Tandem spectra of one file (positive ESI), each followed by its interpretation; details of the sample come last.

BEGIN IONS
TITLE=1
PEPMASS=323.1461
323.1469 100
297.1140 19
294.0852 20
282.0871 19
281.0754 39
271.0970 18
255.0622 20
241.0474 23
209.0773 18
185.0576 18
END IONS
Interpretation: Ion formula probably C15H24NaO6+. The call may need more than this one scan. Some main peaks are unassigned, so the spectrum may be mixed. Retention 734 s.

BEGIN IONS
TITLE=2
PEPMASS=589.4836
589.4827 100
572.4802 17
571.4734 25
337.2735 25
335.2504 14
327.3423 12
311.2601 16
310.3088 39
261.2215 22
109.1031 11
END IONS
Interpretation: Ion formula probably C37H65O5+. Retention 735 s.

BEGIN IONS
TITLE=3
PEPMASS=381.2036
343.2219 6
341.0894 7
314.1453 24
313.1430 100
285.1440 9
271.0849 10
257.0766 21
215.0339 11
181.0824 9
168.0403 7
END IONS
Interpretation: Ion formula probably C22H30NaO4+. Retention 737 s.

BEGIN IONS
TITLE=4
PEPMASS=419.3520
419.3512 97 C27H47O3+ precursor
417.3450 4
308.1064 3
295.1609 3
154.0950 3
154.0563 12
153.0543 100 C8H9O3+
151.0745 6 C9H11O2+
125.0609 9
81.0697 3
END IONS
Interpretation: Composition C27H47O3+; not identified further. This scan alone may not settle the call. Retention 732 s.

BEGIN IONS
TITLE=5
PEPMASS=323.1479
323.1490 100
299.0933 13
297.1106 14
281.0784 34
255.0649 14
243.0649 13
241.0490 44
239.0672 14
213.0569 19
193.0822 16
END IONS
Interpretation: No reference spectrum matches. No formula scored well. Retention 732 s.

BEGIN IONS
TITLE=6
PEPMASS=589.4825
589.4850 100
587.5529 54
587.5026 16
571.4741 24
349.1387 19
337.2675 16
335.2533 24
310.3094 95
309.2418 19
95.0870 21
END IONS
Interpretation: Ion formula probably C37H65O5+. Some main peaks are unassigned, so the spectrum may be mixed. Retention 736 s.

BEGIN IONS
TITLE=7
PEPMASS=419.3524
419.3537 100 C27H47O3+ precursor
223.1375 2
154.0576 9
153.0547 99 C8H9O3+
141.0540 7 C7H9O3+
137.0598 2
126.0650 2
125.0598 3
END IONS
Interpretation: Composition C27H47O3+; not identified further. This scan alone may not settle the call. Retention 736 s.

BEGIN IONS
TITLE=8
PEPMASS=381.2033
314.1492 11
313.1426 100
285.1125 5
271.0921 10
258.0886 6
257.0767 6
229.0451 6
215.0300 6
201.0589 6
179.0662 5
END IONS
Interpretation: Ion formula probably C22H30NaO4+. Retention 735 s.

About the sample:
Sample origin: Citrus sinensis
MS platform: maXis 4G
Preparation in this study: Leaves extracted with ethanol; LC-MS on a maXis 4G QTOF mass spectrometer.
Method: maXis 4G LC-MS
Extract: ethanol
Material: leaf
Study: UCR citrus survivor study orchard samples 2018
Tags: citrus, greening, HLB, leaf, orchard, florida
